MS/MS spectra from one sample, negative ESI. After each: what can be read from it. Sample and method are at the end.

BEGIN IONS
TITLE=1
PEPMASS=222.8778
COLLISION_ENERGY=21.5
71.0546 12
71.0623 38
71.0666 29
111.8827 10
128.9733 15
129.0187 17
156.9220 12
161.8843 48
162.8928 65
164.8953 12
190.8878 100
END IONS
Reads as inorganic or metal-containing ion. RT = 36 s

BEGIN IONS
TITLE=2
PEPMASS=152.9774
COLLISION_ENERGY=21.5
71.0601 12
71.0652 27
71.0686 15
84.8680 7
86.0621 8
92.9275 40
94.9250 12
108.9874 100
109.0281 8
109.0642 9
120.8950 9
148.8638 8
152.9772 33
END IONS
Reads as inorganic or metal-containing ion. RT = 37 s

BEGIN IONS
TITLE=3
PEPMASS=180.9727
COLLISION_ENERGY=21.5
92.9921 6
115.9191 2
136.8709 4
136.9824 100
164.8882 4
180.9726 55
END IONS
Reads as inorganic or metal-containing ion. RT = 37 s

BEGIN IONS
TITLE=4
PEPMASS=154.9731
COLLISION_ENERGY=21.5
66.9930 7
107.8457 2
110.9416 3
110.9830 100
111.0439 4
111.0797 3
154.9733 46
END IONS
Reads as inorganic or metal-containing ion. RT = 37 s

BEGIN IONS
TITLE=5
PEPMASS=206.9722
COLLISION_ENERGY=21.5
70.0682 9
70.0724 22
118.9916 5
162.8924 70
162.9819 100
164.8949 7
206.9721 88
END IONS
Reads as inorganic or metal-containing ion. RT = 37 s

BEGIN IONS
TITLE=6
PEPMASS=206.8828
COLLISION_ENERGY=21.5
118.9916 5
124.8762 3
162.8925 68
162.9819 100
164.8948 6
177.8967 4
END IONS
Reads as inorganic or metal-containing ion. The spectrum may be mixed. RT = 37 s

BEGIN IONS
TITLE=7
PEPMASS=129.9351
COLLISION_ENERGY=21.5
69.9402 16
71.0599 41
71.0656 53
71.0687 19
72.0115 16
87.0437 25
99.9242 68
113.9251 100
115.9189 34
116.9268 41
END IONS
Reads as inorganic or metal-containing ion. RT = 38 s

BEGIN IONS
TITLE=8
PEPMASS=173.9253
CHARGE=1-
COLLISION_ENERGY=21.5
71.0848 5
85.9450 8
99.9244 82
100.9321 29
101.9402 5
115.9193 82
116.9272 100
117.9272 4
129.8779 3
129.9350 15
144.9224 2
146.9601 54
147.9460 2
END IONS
Reads as inorganic or metal-containing ion. RT = 38 s

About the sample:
Sample origin: Solanum lycopersicum
Mass spectrometer: Thermo Q Exactive Plus Orbitrap
Preparation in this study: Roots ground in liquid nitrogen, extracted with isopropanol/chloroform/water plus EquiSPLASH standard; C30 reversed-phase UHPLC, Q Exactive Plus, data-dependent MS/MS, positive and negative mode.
Treatment: control (no waterlogging)
Extract: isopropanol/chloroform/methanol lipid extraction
Method: C30 reversed phase, negative mode
Strain: Moneymaker
Material: roots
Data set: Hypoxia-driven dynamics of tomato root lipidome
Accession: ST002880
